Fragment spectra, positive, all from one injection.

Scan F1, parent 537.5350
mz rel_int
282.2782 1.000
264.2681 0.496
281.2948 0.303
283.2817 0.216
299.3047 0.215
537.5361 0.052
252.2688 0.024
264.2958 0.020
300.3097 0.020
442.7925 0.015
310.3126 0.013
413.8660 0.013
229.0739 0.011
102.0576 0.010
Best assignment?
Tentative composition C34H69N2O2+. Confidence 0.63. tR 42 s.
Assigned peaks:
264.2681: C18H34N+
281.2948: C18H37N2+
282.2782: C18H36NO+
299.3047: C18H39N2O+
537.5361: precursor
Candidates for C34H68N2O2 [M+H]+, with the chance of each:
N-[2-(hexadecanoylamino)ethyl]hexadecanamide, CCCCCCCCCCCCCCCC(=O)NCCNC(=O)CCCCCCCCCCCCCCC 23%
N-(2-aminoethyl)-N-hexadecanoylhexadecanamide, CCCCCCCCCCCCCCCC(=O)N(CCN)C(=O)CCCCCCCCCCCCCCC 4%
other 73%

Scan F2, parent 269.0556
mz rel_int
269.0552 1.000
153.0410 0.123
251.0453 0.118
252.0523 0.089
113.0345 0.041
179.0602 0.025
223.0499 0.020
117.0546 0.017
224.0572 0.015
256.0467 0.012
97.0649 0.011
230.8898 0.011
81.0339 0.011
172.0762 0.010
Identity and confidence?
C14H9N2O4+; most likely C14H8N2O4 as [M+H]+. No structure assigned. Confidence 0.94. tR 44 s.
Assigned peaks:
179.0602: C12H7N2+
223.0499: C13H7N2O2+
224.0572: C13H8N2O2+•
252.0523: C14H8N2O3+•
269.0552: precursor
Candidates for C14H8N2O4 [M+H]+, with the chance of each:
Phenazine-1,6-dicarboxylic acid, O=C(O)c1cccc2nc3c(C(=O)O)cccc3nc12 12%
phenazine-1,9-dicarboxylic acid, O=C(O)c1cccc2nc3cccc(C(=O)O)c3nc12 4%
other 84%

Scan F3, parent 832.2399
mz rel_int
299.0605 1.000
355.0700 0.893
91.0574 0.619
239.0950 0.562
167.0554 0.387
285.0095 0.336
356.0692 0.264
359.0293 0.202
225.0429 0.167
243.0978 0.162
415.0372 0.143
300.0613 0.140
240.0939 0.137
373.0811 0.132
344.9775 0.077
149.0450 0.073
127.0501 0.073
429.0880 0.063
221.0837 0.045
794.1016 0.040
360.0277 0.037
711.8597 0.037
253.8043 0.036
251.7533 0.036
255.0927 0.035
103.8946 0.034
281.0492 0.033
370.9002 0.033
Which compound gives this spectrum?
Likely siloxane background ion. Confidence 0.95. tR 39 s.

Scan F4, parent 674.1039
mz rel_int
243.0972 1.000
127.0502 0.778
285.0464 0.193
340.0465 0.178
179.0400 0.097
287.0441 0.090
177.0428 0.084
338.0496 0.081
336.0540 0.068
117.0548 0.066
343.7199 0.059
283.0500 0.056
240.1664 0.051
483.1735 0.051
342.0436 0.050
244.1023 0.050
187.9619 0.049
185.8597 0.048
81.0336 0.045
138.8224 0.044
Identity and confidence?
Low-mass fragments fit 127.0502 C5H7N2O2+, 117.0548 C5H9O3+. Formula: undetermined. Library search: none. tR 36 s.

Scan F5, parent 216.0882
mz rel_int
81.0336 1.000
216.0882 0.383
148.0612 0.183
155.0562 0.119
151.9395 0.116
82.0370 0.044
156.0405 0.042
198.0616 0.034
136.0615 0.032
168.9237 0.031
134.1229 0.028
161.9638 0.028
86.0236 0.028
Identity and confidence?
[M+H]+ of C10H9N5O; probably kinetin, c1coc(CNc2[nH]cnc3ncnc2-3)c1 or a near isomer. Confidence 0.76. tR 54 s.
Assigned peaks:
81.0336: C5H5O+
148.0612: C6H6N5+
216.0882: precursor
Candidates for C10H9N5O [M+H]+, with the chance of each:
kinetin, c1coc(CNc2[nH]cnc3ncnc2-3)c1 36%
N-(furan-2-ylmethyl)-1H-pyrazolo[5,4-d]pyrimidin-4-amine, c1coc(CN=c2ncnc3[nH][nH]cc2-3)c1 4%
3-(furan-2-ylmethyl)-7H-purin-6-imine, N=c1ncn(Cc2ccco2)c2nc[nH]c12 4%
other 56%

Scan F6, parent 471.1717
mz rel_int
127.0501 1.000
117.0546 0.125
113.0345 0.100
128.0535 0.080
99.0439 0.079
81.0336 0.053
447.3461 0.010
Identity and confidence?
Low-mass fragments fit 127.0501 C5H7N2O2+, 117.0546 C5H9O3+, 113.0345 C4H5N2O2+, 99.0439 C5H7O2+, 81.0336 C5H5O+. Formula: undetermined. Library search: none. tR 42 s.

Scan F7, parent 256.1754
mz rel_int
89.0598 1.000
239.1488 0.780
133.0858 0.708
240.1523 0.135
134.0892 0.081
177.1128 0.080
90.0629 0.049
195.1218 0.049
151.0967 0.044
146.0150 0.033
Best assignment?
[M+NH4]+ of C10H22O6; best candidate, uncertain: pentaethylene glycol, OCCOCCOCCOCCOCCO. Confidence 0.52. tR 55 s.
Assigned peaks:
89.0598: C4H9O2+
133.0858: C6H13O3+
151.0967: C6H15O4+
177.1128: C8H17O4+
195.1218: C8H19O5+
239.1488: C10H23O6+
Candidates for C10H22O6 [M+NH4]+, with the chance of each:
pentaethylene glycol, OCCOCCOCCOCCOCCO 52%
other 48%

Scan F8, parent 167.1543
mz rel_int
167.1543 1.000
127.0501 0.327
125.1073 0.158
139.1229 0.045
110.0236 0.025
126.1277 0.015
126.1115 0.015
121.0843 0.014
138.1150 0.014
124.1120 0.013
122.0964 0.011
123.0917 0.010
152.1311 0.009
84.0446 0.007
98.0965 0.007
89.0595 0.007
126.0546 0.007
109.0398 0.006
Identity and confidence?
The ion is C10H19N2+. tR 35 s.

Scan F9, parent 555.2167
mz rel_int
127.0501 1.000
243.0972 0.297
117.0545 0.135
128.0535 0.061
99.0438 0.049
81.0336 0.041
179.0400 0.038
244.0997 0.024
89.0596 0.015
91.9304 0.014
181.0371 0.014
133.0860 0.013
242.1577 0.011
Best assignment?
Low-mass fragments fit 127.0501 C5H7N2O2+, 117.0545 C5H9O3+. Formula: undetermined. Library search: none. tR 38 s.

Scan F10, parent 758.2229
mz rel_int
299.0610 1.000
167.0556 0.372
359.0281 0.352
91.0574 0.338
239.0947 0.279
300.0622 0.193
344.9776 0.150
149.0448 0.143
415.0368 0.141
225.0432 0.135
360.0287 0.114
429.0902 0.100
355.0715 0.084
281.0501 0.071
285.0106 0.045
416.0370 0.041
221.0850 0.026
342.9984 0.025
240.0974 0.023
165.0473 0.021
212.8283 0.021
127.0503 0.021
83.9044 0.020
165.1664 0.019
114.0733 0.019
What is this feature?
Likely siloxane background ion. Confidence 0.95. tR 39 s.

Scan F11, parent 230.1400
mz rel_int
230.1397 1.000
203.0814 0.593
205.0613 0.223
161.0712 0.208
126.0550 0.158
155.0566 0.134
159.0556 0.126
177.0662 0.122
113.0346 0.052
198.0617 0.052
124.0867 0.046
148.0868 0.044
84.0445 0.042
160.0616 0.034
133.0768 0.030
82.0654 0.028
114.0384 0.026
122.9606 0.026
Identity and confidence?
Tentative composition C12H16N5+. This scan alone may not settle the call. tR 56 s.

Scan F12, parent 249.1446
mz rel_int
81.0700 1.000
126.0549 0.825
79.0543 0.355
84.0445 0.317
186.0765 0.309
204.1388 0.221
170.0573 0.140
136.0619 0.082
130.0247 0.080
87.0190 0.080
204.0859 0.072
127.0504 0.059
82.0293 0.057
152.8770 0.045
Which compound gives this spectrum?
Formula candidates: C10H21N2O5+ (score 0.80, explains 80%). Under C10H21N2O5+: fragment formulas: 204.0859 C8H14NO5+, 186.0765 C8H12NO4+, 127.0504 C5H7N2O2+, 126.0549 C6H8NO2+, 87.0190 C2H3N2O2+, 84.0445 C4H6NO+, 82.0293 C4H4NO+, 81.0700 C6H9+, 79.0543 C6H7+. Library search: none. tR 45 s.

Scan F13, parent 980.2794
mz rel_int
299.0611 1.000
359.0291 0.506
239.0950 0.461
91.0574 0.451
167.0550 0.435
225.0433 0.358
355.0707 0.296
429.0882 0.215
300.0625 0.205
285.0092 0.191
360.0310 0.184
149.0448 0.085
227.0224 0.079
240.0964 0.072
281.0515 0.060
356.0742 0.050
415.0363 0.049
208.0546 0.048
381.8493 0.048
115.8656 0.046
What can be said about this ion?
Likely siloxane background ion. Confidence 0.95. tR 39 s.

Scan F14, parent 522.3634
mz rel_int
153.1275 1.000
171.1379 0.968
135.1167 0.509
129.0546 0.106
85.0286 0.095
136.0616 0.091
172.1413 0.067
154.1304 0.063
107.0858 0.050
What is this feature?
[M+NH4]+ of C26H48O9; probably Rha-C10-C10, CCCCCCCC(CC(=O)O)OC(=O)CC(CCCCCCC)OC1OC(C)C(O)C(O)C1O or a near isomer. Confidence 0.75. tR 38 s.
Assigned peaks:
85.0286: C4H5O2+
107.0858: C8H11+
129.0546: C6H9O3+
135.1167: C10H15+
153.1275: C10H17O+
171.1379: C10H19O2+
Candidates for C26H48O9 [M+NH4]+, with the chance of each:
Rha-C10-C10, CCCCCCCC(CC(=O)O)OC(=O)CC(CCCCCCC)OC1OC(C)C(O)C(O)C1O 75%
other 25%

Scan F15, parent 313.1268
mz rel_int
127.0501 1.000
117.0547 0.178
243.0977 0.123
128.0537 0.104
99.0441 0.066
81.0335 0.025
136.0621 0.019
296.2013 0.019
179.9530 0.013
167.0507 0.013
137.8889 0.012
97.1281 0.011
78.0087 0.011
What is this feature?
Low-mass fragments fit 127.0501 C5H7N2O2+, 117.0547 C5H9O3+, 99.0441 C5H7O2+. Formula: undetermined. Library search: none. tR 51 s.

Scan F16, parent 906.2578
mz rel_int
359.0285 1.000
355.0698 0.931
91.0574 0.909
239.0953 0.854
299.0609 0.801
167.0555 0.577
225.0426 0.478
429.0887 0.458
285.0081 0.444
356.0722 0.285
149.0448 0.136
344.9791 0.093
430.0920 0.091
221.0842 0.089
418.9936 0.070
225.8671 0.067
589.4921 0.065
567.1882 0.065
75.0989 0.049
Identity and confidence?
Likely siloxane background ion. Confidence 0.95. tR 38 s.

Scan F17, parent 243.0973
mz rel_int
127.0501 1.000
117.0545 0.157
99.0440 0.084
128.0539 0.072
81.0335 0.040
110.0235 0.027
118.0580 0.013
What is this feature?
[M+H]+ of C10H14N2O5, probably Thymidine, Cc1cn(C2CC(O)C(CO)O2)c(=O)[nH]c1=O. Likely class: Pyrimidine nucleosides. Confidence 0.86. tR 36 s.
Assigned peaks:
99.0440: C5H7O2+
117.0545: C5H9O3+ from *C1CC(O)C(CO)O1
127.0501: C5H7N2O2+ from *n1cc(C)c(=O)[nH]c1=O
Candidates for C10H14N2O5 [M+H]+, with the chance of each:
Thymidine, Cc1cn(C2CC(O)C(CO)O2)c(=O)[nH]c1=O 86%
CC=C1C(=O)NC(=O)N1C1CC(O)C(CO)O1 4%
other 10%

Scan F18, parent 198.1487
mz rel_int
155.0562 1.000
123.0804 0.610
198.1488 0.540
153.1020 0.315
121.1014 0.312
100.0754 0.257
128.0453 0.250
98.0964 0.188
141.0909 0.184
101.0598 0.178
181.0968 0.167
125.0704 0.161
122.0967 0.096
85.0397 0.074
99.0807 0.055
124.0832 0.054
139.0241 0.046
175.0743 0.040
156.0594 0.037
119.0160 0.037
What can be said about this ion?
Tentative composition C11H20NO2+. tR 53 s.

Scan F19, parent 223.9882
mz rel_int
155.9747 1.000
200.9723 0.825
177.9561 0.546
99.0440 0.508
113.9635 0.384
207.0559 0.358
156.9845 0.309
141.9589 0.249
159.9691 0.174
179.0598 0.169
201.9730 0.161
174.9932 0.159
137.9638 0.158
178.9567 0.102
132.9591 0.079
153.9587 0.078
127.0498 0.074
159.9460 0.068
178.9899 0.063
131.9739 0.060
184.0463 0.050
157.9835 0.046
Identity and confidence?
Likely inorganic or metal-containing ion. Confidence 0.80. tR 49 s.

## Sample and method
Organism: Homo sapiens
MS platform: Q Exactive
Treatment: tobramycin
Clinical group: cystic fibrosis
Method: HILIC positive DDA Q Exactive
Extract: methanol, then water/methanol 4:1
Material: sputum
Project: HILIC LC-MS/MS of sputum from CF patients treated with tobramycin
